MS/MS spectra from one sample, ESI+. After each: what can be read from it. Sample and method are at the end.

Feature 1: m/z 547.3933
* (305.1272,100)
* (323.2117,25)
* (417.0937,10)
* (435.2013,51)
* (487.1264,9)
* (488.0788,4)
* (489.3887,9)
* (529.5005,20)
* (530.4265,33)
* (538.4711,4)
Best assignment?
Composition C33H55O6+; not identified further. This scan alone may not settle the call. Some main peaks are unassigned, so the spectrum may be mixed. RT = 84.6 min

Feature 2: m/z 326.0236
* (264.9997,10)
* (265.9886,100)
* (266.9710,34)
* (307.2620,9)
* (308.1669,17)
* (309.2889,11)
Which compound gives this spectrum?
Likely inorganic or metal-containing ion. This scan alone may not settle the call. (p = 0.77). RT = 84.7 min

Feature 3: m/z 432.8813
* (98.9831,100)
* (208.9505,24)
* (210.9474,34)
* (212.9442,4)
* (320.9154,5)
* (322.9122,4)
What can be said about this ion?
Likely inorganic or metal-containing ion. (p = 0.80). RT = 84.8 min

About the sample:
Sample origin: Homo sapiens
Instrument: LTQ Orbitrap Velos
Treatment: pandemic H1N1 influenza virus (Cal04)
Time: 12 h
Extract: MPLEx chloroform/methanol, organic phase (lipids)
Material: cultured lung cells, lipid extract
Strain: Calu-3
Method: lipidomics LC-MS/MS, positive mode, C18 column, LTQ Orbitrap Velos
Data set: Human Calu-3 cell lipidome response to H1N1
